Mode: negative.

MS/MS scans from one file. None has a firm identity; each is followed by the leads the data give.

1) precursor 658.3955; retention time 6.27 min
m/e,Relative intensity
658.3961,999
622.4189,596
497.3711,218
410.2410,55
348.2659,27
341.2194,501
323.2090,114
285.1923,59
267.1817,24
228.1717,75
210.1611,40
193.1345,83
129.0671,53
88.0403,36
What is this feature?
Ion C32H57ClN5O7-, likely [M+Cl]- of C32H57N5O7; structure open.
Fragment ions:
- m/z 88.0403 C3H6NO2-
- m/z 129.0671 C5H9N2O2-
- m/z 193.1345 C11H17N2O-
- m/z 210.1611 C11H20N3O-
- m/z 228.1717 C11H22N3O2-
- m/z 285.1923 C13H25N4O3-
- m/z 323.2090 C16H27N4O3-
- m/z 341.2194 C16H29N4O4-
- m/z 348.2659 C20H34N3O2-
- m/z 410.2410 C19H32N5O5-
- m/z 497.3711 C26H49N4O5-
- m/z 622.4189 C32H56N5O7- loss of HCl
- m/z 658.3961 C32H57ClN5O7- precursor

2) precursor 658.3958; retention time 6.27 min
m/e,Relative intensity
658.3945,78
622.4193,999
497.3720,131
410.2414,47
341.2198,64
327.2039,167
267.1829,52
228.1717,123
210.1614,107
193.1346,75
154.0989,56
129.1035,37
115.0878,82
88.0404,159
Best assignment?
Ion C32H57ClN5O7-, likely [M+Cl]- of C32H57N5O7; structure open. Likely class: Peptidomimetics.
Fragment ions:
- m/z 88.0404 C3H6NO2-
- m/z 115.0878 C5H11N2O-
- m/z 154.0989 C7H12N3O-
- m/z 193.1346 C11H17N2O-
- m/z 210.1614 C11H20N3O-
- m/z 228.1717 C11H22N3O2-
- m/z 267.1829 C13H23N4O2-
- m/z 327.2039 C15H27N4O4-
- m/z 341.2198 C16H29N4O4-
- m/z 410.2414 C19H32N5O5-
- m/z 622.4193 C32H56N5O7- loss of HCl
- m/z 658.3945 C32H57ClN5O7- precursor
Ranked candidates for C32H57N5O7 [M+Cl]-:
- emericellamide F, CCCCCCCCC(C)C1CC(=O)NCC(=O)NC(C(C)C)C(=O)NC(CC(C)C)C(=O)NC(C)C(=O)NC(C)C(=O)O1, p=9%
- emericellamide E, CCCCCCCCCC1OC(=O)C(C)NC(=O)C(C)NC(=O)C(CC(C)C)NC(=O)C(C(C)C)NC(=O)CNC(=O)C1C, p=8%
- something else, p=83%

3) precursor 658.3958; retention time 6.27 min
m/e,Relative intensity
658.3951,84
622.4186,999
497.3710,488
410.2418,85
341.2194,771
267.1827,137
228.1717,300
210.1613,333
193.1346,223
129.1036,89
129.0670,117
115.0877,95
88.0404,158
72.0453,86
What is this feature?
Ion C32H57ClN5O7-, likely [M+Cl]- of C32H57N5O7; structure open.
Fragment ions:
- m/z 72.0453 C3H6NO-
- m/z 88.0404 C3H6NO2-
- m/z 115.0877 C5H11N2O-
- m/z 129.0670 C5H9N2O2-
- m/z 129.1036 C6H13N2O-
- m/z 193.1346 C11H17N2O-
- m/z 210.1613 C11H20N3O-
- m/z 228.1717 C11H22N3O2-
- m/z 267.1827 C13H23N4O2-
- m/z 341.2194 C16H29N4O4-
- m/z 497.3710 C26H49N4O5-
- m/z 622.4186 C32H56N5O7- loss of HCl
- m/z 658.3951 C32H57ClN5O7- precursor

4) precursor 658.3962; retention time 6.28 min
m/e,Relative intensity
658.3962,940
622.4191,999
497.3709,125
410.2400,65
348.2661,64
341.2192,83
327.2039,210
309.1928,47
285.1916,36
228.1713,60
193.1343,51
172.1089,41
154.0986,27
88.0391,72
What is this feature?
Ion C32H57ClN5O7-, likely [M+Cl]- of C32H57N5O7; structure open. Likely class: Peptidomimetics.
Fragment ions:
- m/z 172.1089 C7H14N3O2-
- m/z 193.1343 C11H17N2O-
- m/z 228.1713 C11H22N3O2-
- m/z 327.2039 C15H27N4O4-
- m/z 341.2192 C16H29N4O4-
- m/z 348.2661 C20H34N3O2-
- m/z 410.2400 C19H32N5O5-
- m/z 497.3709 C26H49N4O5-
- m/z 622.4191 C32H56N5O7- loss of HCl
- m/z 658.3962 C32H57ClN5O7- precursor
Ranked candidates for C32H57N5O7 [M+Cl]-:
- emericellamide F, CCCCCCCCC(C)C1CC(=O)NCC(=O)NC(C(C)C)C(=O)NC(CC(C)C)C(=O)NC(C)C(=O)NC(C)C(=O)O1, p=9%
- emericellamide E, CCCCCCCCCC1OC(=O)C(C)NC(=O)C(C)NC(=O)C(CC(C)C)NC(=O)C(C(C)C)NC(=O)CNC(=O)C1C, p=8%
- something else, p=83%

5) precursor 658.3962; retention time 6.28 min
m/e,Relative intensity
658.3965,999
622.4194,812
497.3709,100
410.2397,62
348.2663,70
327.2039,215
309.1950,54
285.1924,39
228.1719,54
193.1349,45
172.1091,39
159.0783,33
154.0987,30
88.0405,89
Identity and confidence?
Ion C32H57ClN5O7-, likely [M+Cl]- of C32H57N5O7; structure open. Likely class: Peptidomimetics.
Fragment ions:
- m/z 88.0405 C3H6NO2-
- m/z 159.0783 C6H11N2O3-
- m/z 172.1091 C7H14N3O2-
- m/z 193.1349 C11H17N2O-
- m/z 228.1719 C11H22N3O2-
- m/z 285.1924 C13H25N4O3-
- m/z 309.1950 C14H30ClN2O3-
- m/z 327.2039 C15H27N4O4-
- m/z 348.2663 C20H34N3O2-
- m/z 497.3709 C26H49N4O5-
- m/z 622.4194 C32H56N5O7- loss of HCl
- m/z 658.3965 C32H57ClN5O7- precursor
Ranked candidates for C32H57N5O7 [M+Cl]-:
- emericellamide F, CCCCCCCCC(C)C1CC(=O)NCC(=O)NC(C(C)C)C(=O)NC(CC(C)C)C(=O)NC(C)C(=O)NC(C)C(=O)O1, p=9%
- emericellamide E, CCCCCCCCCC1OC(=O)C(C)NC(=O)C(C)NC(=O)C(CC(C)C)NC(=O)C(C(C)C)NC(=O)CNC(=O)C1C, p=8%
- something else, p=83%

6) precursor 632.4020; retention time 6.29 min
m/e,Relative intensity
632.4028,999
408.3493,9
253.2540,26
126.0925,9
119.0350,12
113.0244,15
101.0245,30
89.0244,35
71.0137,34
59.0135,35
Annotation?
Candidate ion formulas, none certain: C32H58NO11- (score 0.81, explains 100%). If C32H58NO11-: fragments: 408.3493 C25H46NO3-, 253.2540 C17H33O-, 126.0925 C7H12NO-, 119.0350 C4H7O4-, 113.0244 C5H5O3-, 101.0245 C4H5O3-, 89.0244 C3H5O3-, 71.0137 C3H3O2-, 59.0135 C2H3O2-.

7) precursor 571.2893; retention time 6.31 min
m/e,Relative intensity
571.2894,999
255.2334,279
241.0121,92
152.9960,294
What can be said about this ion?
A weak lead: LPI 16:0, C25H49O12P, [M-H]-.
Fragment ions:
- m/z 152.9960 C3H6O5P-
- m/z 241.0121 C6H10O8P-
- m/z 255.2334 C16H31O2-
- m/z 571.2894 C25H48O12P- precursor

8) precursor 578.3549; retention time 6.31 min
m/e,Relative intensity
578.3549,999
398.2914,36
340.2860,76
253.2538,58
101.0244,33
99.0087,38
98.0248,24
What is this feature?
Ion C28H52NO11-, likely [M-H]- of C28H53NO11; structure open.
Fragment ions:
- m/z 98.0248 C4H4NO2-
- m/z 99.0087 C4H3O3-
- m/z 101.0244 C4H5O3-
- m/z 253.2538 C17H33O-
- m/z 340.2860 C20H38NO3-
- m/z 398.2914 C22H40NO5-
- m/z 578.3549 C28H52NO11- precursor

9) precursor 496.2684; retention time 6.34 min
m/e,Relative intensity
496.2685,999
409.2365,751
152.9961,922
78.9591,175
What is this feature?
Likely the lipid LPS 16:0 (C22H44NO9P, [M-H]-).
Fragment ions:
- m/z 78.9591 O3P-
- m/z 152.9961 C3H6O5P-
- m/z 409.2365 C19H38O7P- loss of C3H5NO2
- m/z 496.2685 C22H43NO9P- precursor

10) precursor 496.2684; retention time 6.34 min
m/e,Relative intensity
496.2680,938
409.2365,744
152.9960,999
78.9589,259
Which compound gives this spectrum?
Likely the lipid LPS 16:0 (C22H44NO9P, [M-H]-).
Fragment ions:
- m/z 78.9589 O3P-
- m/z 152.9960 C3H6O5P-
- m/z 409.2365 C19H38O7P- loss of C3H5NO2
- m/z 496.2680 C22H43NO9P- precursor

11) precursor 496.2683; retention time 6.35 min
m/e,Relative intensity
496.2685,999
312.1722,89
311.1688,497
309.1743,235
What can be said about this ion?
Ion formula C22H43NO9P-; adduct and structure open. A better scan would help confirm this.

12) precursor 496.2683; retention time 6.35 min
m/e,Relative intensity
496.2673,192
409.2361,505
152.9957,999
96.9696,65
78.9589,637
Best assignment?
Likely the lipid LPS 16:0 (C22H44NO9P, [M-H]-).
Fragment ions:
- m/z 78.9589 O3P-
- m/z 96.9696 H2O4P-
- m/z 152.9957 C3H6O5P-
- m/z 409.2361 C19H38O7P- loss of C3H5NO2
- m/z 496.2673 C22H43NO9P- precursor

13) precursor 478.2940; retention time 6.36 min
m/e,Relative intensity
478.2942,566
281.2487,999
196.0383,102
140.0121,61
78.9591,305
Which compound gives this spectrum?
A weak lead: LPE 18:1, C23H46NO7P, [M-H]-.
Fragment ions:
- m/z 78.9591 O3P-
- m/z 140.0121 C2H7NO4P-
- m/z 196.0383 C5H11NO5P-
- m/z 281.2487 C18H33O2-
- m/z 478.2942 C23H45NO7P- precursor

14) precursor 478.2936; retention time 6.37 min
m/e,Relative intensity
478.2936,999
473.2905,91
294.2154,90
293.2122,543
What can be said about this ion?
A weak lead: LPE 18:1, C23H46NO7P, [M-H]-. A better scan would help confirm this.
Fragment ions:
- m/z 293.2122 C18H29O3-
- m/z 478.2936 C23H45NO7P- precursor

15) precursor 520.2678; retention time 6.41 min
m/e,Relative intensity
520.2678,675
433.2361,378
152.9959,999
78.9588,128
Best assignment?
A weak lead: LPS 18:2, C24H44NO9P, [M-H]-.
Fragment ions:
- m/z 78.9588 O3P-
- m/z 152.9959 C3H6O5P-
- m/z 433.2361 C21H38O7P- loss of C3H5NO2
- m/z 520.2678 C24H43NO9P- precursor

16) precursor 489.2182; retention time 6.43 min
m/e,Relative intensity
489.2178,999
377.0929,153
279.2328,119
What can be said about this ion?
Ion C32H29N2O3-, likely [M-H]- of C32H30N2O3; structure open. Likely class: Prenol lipids. A better scan would help confirm this.
Fragment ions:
- m/z 377.0929 C24H13N2O3-
- m/z 489.2178 C32H29N2O3- precursor
Ranked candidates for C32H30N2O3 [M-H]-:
- Terrequinone A, C=CC(C)(C)c1[nH]c2ccccc2c1C1=C(O)C(CC=C(C)C)=C(c2c[nH]c3ccccc23)C(=O)C1=O, p=25%
- C=CC(C)(C)c1[nH]c2ccccc2c1C1=C(CC=C(C)C)C(O)=C(c2c[nH]c3ccccc23)C(=O)C1=O, p=6%
- C=CC(C)(C)n1cc(C2=C(O)C(=O)C(c3c[nH]c4ccccc34)=C(CC=C(C)C)C2=O)c2ccccc21 (in silico), p=6%
- something else, p=63%

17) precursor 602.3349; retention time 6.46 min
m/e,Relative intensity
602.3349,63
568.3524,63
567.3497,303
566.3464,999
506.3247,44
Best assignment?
Best ion formula, uncertain: C34H44N5O5-. A better scan would help confirm this. Much of the strong signal is not assigned to this ion.

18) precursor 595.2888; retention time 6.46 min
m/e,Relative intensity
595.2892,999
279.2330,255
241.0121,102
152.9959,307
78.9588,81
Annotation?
Likely the lipid LPI 18:2 (C27H49O12P, [M-H]-).
Fragment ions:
- m/z 78.9588 O3P-
- m/z 152.9959 C3H6O5P-
- m/z 241.0121 C6H10O8P-
- m/z 279.2330 C18H31O2-
- m/z 595.2892 C27H48O12P- precursor

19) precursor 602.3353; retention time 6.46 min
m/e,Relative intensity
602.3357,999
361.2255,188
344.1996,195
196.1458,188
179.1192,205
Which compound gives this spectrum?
Best ion formula, uncertain: C34H44N5O5-. A better scan would help confirm this.
Fragment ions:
- m/z 179.1192 C10H15N2O-
- m/z 196.1458 C10H18N3O-
- m/z 344.1996 C21H28O4-•
- m/z 361.2255 C19H29N4O3-
- m/z 602.3357 C34H44N5O5- precursor

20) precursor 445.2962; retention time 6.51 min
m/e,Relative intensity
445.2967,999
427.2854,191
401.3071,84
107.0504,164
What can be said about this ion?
Ion C27H41O5-, likely [M-H]- of C27H42O5; structure open.
Fragment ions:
- m/z 107.0504 C7H7O-
- m/z 401.3071 C26H41O3- loss of CO2
- m/z 427.2854 C27H39O4- loss of H2O
- m/z 445.2967 C27H41O5- precursor

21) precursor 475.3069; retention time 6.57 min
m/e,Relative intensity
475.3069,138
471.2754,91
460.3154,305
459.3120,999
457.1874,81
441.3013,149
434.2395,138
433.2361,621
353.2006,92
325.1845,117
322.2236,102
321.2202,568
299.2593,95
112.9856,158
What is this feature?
Best ion formula, uncertain: C28H43O6-. A better scan would help confirm this. Much of the strong signal is not assigned to this ion.

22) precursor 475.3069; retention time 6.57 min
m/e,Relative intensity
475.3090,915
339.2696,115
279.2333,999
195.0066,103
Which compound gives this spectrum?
Best ion formula, uncertain: C28H43O6-.
Fragment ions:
- m/z 279.2333 C18H31O2-
- m/z 339.2696 C24H35O-
- m/z 475.3090 C28H43O6- precursor

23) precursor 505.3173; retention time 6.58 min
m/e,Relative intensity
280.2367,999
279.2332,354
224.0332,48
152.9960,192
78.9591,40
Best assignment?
Ion formula C29H45O7-; adduct and structure open. A better scan would help confirm this.

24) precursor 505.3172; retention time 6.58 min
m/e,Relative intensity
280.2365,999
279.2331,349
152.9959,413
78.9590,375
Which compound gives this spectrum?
Ion formula C29H45O7-; adduct and structure open. A better scan would help confirm this. Much of the strong signal is not assigned to this ion.

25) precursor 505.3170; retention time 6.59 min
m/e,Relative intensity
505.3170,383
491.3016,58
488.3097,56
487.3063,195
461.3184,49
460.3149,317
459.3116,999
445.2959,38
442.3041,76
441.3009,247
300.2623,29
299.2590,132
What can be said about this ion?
Best ion formula, uncertain: C29H45O7-.
Fragment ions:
- m/z 299.2590 C18H35O3-
- m/z 441.3009 C28H41O4- loss of CH2O2 + H2O
- m/z 459.3116 C28H43O5- loss of CH2O2
- m/z 487.3063 C29H43O6- loss of H2O
- m/z 491.3016 C28H43O7- loss of CH2
- m/z 505.3170 C29H45O7- precursor

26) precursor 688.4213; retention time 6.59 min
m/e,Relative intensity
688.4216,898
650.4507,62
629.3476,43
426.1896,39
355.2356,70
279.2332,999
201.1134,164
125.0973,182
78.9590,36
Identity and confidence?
Best ion formula, uncertain: C35H63NO10P-.
Fragment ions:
- m/z 125.0973 C8H13O-
- m/z 201.1134 C10H17O4-
- m/z 279.2332 C18H31O2-
- m/z 629.3476 C32H54O10P- loss of C3H9N
- m/z 688.4216 C35H63NO10P- precursor

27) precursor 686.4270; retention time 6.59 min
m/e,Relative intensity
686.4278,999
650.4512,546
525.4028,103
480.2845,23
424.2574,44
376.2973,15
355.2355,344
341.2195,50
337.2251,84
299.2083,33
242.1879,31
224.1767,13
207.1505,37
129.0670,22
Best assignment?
Ion C34H61ClN5O7-, likely [M+Cl]- of C34H61N5O7; structure open. Likely class: Peptidomimetics.
Fragment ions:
- m/z 129.0670 C5H9N2O2-
- m/z 207.1505 C12H19N2O-
- m/z 242.1879 C12H24N3O2-
- m/z 299.2083 C14H27N4O3-
- m/z 337.2251 C17H29N4O3-
- m/z 341.2195 C16H29N4O4-
- m/z 355.2355 C17H31N4O4-
- m/z 480.2845 C22H43ClN3O6-
- m/z 650.4512 C34H60N5O7- loss of HCl
- m/z 686.4278 C34H61ClN5O7- precursor

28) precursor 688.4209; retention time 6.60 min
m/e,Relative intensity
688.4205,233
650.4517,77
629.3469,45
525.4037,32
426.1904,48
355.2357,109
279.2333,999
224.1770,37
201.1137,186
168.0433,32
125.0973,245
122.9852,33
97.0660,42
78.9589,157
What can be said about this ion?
Best ion formula, uncertain: C35H63NO10P-.
Fragment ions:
- m/z 78.9589 O3P-
- m/z 97.0660 C6H9O-
- m/z 125.0973 C8H13O-
- m/z 201.1137 C10H17O4-
- m/z 279.2333 C18H31O2-
- m/z 355.2357 C19H33NO5-•
- m/z 426.1904 C17H33NO9P-
- m/z 629.3469 C32H54O10P- loss of C3H9N
- m/z 688.4205 C35H63NO10P- precursor

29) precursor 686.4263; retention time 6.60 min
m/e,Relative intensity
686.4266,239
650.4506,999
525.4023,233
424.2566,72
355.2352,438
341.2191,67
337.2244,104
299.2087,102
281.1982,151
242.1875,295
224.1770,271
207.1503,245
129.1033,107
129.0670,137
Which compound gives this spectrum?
Ion C34H61ClN5O7-, likely [M+Cl]- of C34H61N5O7; structure open. Likely class: Peptidomimetics.
Fragment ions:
- m/z 129.0670 C5H9N2O2-
- m/z 129.1033 C6H13N2O-
- m/z 207.1503 C12H19N2O-
- m/z 224.1770 C12H22N3O-
- m/z 242.1875 C12H24N3O2-
- m/z 281.1982 C14H25N4O2-
- m/z 299.2087 C14H27N4O3-
- m/z 337.2244 C17H29N4O3-
- m/z 341.2191 C16H29N4O4-
- m/z 355.2352 C17H31N4O4-
- m/z 424.2566 C20H34N5O5-
- m/z 525.4023 C28H53N4O5-
- m/z 650.4506 C34H60N5O7- loss of HCl
- m/z 686.4266 C34H61ClN5O7- precursor
